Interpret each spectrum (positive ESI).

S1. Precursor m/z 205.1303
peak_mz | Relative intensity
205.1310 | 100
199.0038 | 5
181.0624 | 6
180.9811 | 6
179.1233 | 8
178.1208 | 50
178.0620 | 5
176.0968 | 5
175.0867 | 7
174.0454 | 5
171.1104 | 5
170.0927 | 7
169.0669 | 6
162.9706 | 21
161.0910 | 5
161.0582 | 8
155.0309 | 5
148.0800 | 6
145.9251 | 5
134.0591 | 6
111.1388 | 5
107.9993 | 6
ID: Best ion formula, uncertain: C10H18N2NaO+. This scan alone may not settle the call. Retention time: 3.1 min.

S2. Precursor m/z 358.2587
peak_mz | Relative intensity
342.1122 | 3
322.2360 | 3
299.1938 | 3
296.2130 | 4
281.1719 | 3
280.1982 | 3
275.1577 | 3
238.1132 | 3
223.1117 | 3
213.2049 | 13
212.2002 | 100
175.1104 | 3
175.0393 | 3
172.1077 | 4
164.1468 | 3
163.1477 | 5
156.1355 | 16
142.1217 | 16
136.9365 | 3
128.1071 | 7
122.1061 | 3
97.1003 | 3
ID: Best ion formula, uncertain: C19H36NO5+. Confidence 0.58. Retention time: 3.4 min.
Assigned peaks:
128.1071 C7H14NO+
142.1217 C8H16NO+
163.1477 C12H19+ (loss of C7H17NO5)
212.2002 C13H26NO+ (loss of C6H10O4)

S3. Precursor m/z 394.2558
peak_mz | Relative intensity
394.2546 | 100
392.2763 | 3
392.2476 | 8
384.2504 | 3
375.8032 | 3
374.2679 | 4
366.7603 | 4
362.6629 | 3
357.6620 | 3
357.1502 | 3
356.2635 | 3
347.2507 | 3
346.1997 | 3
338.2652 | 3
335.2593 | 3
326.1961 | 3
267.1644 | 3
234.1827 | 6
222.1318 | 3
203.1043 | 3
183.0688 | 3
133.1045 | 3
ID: Best ion formula, uncertain: C20H37NNaO5+. This ion alone may not settle the call. Retention time: 3.7 min.

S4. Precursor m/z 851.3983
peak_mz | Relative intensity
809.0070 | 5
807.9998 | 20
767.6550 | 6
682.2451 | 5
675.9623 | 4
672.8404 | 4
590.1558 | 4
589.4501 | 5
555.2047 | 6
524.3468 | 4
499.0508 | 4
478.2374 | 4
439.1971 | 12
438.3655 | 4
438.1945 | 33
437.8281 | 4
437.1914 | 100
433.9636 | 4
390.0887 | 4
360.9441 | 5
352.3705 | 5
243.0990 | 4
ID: Best ion formula, uncertain: C48H60NaO12+. Confidence 0.79. Retention time: 4.2 min.

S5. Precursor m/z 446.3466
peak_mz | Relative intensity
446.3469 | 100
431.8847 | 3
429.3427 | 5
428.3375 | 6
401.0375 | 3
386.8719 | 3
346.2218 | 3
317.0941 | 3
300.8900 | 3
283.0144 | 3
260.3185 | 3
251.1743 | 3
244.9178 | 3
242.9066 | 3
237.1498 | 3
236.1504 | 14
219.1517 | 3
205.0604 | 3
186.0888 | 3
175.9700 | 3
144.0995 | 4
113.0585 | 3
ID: Best ion formula, uncertain: C24H48NO6+. Retention time: 5.0 min.

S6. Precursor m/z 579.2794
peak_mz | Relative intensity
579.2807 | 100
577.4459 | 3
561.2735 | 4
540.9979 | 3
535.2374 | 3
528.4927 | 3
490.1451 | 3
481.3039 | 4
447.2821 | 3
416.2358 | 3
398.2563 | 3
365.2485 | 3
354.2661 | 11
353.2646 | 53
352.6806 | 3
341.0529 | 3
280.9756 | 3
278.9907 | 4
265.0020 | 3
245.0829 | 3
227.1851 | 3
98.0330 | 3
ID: Best ion formula, uncertain: C25H48NaO11S+. This ion alone may not settle the call. Confidence 0.53. Retention time: 5.7 min.
Assigned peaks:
227.1851 C14H27S+
265.0020 C8H9O8S+
447.2821 C23H43O6S+ (loss of C2H5NaO5)
481.3039 C23H45O10+ (loss of C2H3NaOS)
561.2735 C25H46NaO10S+ (loss of H2O)
579.2807 C25H48NaO11S+ precursor

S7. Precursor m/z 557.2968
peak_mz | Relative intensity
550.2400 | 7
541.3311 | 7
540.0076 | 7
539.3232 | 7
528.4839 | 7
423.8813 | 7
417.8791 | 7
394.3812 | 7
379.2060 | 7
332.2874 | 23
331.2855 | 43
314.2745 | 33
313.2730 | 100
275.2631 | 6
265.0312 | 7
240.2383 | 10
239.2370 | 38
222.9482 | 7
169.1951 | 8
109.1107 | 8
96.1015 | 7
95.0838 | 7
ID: A weak lead: SQMG 16:0, C25H48O11S, [M+H]+. Confidence 0.58. Retention time: 5.7 min.
Assigned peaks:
95.0838 C7H11+
169.1951 C12H25+
239.2370 C16H31O+
313.2730 C19H37O3+
331.2855 C19H39O4+

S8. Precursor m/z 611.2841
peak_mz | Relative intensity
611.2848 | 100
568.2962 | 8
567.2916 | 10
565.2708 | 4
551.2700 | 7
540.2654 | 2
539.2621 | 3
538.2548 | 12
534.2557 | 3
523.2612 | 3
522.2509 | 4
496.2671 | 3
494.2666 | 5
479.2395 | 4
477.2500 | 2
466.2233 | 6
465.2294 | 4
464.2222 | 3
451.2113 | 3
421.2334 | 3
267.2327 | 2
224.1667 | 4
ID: Likely formula C35H38N4O6 ([M+H]+, ion C35H39N4O6+). Class: Tetrapyrroles and derivatives. This scan alone may not settle the call. Confidence 0.89. Retention time: 6.0 min.
Assigned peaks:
224.1667 C13H22NO2+
465.2294 C29H29N4O2+ (loss of C6H10O4)
523.2612 C33H35N2O4+ (loss of C2H4N2O2)
534.2557 C30H36N3O6+ (loss of C5H3N)
538.2548 C34H36NO5+ (loss of CH3N3O)
539.2621 C32H35N4O4+ (loss of C3H4O2)
551.2700 C33H35N4O4+ (loss of C2H4O2)
567.2916 C34H39N4O4+ (loss of CO2)
611.2848 C35H39N4O6+ precursor

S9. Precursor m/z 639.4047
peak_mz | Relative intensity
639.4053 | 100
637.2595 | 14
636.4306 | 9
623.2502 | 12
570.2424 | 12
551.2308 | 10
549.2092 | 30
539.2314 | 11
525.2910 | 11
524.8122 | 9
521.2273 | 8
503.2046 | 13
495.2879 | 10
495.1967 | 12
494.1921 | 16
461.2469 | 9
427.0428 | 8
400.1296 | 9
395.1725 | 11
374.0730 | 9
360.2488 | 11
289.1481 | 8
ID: Best ion formula, uncertain: C33H60NaO10+. This ion alone may not settle the call. Some main peaks are unassigned, so the spectrum may be mixed. Retention time: 6.5 min.

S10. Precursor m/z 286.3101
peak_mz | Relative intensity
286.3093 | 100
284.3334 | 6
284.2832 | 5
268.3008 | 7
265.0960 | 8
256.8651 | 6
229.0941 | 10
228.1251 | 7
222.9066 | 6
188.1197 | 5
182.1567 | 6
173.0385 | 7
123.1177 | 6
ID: Best ion formula, uncertain: C18H40NO+. This scan alone may not settle the call. Retention time: 7.3 min.

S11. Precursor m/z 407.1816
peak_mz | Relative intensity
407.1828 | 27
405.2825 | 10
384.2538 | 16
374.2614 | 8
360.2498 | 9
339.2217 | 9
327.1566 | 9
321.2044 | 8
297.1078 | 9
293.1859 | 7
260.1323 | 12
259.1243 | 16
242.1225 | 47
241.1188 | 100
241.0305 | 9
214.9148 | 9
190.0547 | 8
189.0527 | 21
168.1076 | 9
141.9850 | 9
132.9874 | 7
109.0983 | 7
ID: Likely formula C23H28O5 ([M+Na]+, ion C23H28NaO5+). This scan alone may not settle the call. Confidence 0.73. Retention time: 7.3 min.
Assigned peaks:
241.1188 C14H18NaO2+ (loss of C9H10O3)
293.1859 C19H26NaO+ (loss of C4H2O4)
297.1078 C16H18NaO4+ (loss of C7H10O)
407.1828 C23H28NaO5+ precursor

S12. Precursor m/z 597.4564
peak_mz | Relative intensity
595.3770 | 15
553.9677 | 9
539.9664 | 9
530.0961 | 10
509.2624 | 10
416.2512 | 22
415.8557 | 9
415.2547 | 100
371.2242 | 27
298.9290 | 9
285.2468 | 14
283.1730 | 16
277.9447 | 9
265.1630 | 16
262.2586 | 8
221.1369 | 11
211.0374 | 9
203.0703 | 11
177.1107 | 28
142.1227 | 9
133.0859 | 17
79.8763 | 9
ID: Best ion formula, uncertain: C31H65O10+. Confidence 0.60. Retention time: 7.4 min.
Ranked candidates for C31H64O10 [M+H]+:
CCCCCCCCCCCCCOCCOCCOCCOCCOCCOCCOCCOCCOCCO, p=0.19
CCCCCCCC(CCCCC)OCCOCCOCCOCCOCCOCCOCCOCCOCCO, p=0.14
something else, p=0.67
Assigned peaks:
133.0859 C6H13O3+
177.1107 C8H17O4+
203.0703 C12H11O3+
221.1369 C10H21O5+
265.1630 C12H25O6+
283.1730 C12H27O7+
371.2242 C16H35O9+
415.2547 C18H39O10+ (loss of C13H26)

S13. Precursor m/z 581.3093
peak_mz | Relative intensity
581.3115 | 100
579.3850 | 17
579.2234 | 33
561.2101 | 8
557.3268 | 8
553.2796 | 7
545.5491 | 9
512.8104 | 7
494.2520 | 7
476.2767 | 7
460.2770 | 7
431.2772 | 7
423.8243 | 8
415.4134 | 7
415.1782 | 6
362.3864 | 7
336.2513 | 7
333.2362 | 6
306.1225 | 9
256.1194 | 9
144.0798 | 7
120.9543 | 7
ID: Best ion formula, uncertain: C35H41N4O4+. This scan alone may not settle the call. Retention time: 7.6 min.

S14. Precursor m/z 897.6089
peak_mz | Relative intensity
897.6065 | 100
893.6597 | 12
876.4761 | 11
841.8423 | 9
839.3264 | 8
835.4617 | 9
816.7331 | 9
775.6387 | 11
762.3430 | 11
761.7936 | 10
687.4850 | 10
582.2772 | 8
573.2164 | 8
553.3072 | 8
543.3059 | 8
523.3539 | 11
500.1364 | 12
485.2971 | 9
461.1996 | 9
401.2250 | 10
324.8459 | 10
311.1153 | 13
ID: Best ion formula, uncertain: C52H86N2O8P+. This ion alone may not settle the call. Retention time: 7.7 min.

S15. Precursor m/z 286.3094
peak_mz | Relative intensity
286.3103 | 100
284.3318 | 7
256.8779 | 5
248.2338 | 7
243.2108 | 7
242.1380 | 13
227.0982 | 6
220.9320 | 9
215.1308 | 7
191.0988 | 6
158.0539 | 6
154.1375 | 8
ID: Best ion formula, uncertain: C18H40NO+. This scan alone may not settle the call. Retention time: 7.8 min.

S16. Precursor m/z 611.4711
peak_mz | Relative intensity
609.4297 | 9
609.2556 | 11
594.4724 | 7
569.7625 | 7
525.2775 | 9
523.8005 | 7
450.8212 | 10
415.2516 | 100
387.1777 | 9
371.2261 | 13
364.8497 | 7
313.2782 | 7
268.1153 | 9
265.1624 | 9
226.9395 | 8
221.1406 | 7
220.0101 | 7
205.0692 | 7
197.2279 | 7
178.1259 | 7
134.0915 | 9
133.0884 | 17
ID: Best ion formula, uncertain: C32H67O10+. Confidence 0.58. Retention time: 7.9 min.
Ranked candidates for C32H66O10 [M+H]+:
CCCCCCCCCCCCCCOCCOCCOCCOCCOCCOCCOCCOCCOCCO, p=0.20
CC(C)(C)OCCCCCCCCCCCCOCCOCCOCCOCCOCCOCCOCCOCCO, p=0.03
something else, p=0.77
Assigned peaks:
197.2279 C14H29+
205.0692 C8H13O6+
221.1406 C10H21O5+
265.1624 C12H25O6+
371.2261 C16H35O9+
415.2516 C18H39O10+ (loss of C14H28)

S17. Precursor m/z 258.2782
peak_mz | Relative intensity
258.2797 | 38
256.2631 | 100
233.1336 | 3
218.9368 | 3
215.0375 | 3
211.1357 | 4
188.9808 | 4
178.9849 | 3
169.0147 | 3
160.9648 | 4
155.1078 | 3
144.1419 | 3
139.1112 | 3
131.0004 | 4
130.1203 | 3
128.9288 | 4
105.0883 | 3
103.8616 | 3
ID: Best ion formula, uncertain: C16H36NO+. This scan alone may not settle the call. Retention time: 8.0 min.

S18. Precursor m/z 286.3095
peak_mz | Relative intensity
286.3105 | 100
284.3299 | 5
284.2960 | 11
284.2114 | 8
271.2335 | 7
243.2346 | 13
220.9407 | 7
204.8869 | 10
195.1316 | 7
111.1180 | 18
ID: Best ion formula, uncertain: C18H40NO+. This scan alone may not settle the call. Retention time: 8.3 min.

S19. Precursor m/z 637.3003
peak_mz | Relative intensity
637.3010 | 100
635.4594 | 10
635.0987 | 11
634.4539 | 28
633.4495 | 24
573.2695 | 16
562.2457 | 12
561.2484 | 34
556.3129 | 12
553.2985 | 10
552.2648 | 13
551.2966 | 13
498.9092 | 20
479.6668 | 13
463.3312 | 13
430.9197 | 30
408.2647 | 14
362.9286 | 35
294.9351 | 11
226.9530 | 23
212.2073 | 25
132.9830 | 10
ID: Best ion formula, uncertain: C33H51O8P2+. This scan alone may not settle the call. Retention time: 8.5 min.

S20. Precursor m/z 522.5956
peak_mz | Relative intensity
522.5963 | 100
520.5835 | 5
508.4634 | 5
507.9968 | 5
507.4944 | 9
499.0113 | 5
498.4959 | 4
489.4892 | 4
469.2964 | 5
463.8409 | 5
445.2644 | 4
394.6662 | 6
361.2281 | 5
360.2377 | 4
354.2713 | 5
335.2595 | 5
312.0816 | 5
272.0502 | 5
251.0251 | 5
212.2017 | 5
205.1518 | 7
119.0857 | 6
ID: Best ion formula, uncertain: C36H76N+. This scan alone may not settle the call. Retention time: 8.7 min.

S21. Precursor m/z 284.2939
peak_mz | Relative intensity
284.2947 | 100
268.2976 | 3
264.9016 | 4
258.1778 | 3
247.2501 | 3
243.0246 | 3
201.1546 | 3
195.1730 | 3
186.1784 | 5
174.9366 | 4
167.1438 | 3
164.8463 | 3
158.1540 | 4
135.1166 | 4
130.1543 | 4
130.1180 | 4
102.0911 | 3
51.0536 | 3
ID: The ion is C18H38NO+. This scan alone may not settle the call. Retention time: 9.1 min.

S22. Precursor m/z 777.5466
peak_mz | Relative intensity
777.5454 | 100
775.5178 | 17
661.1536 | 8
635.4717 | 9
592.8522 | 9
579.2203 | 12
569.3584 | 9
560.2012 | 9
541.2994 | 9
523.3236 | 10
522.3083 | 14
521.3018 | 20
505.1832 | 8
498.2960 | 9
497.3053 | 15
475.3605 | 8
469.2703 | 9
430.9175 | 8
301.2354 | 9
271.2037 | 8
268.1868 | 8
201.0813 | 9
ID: Best ion formula, uncertain: C45H78O8P+. This ion alone may not settle the call. Retention time: 9.2 min.

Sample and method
Sample origin: Cyanobacteria
MS platform: maXis
Preparation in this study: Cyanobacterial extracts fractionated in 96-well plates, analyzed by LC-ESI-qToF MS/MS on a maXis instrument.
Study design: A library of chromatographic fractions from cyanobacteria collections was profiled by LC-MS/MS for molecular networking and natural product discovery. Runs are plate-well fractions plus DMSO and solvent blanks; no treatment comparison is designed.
Run details: method: LC-ESI-qToF MS/MS, maXis
Project: Cyanobacteria
Repository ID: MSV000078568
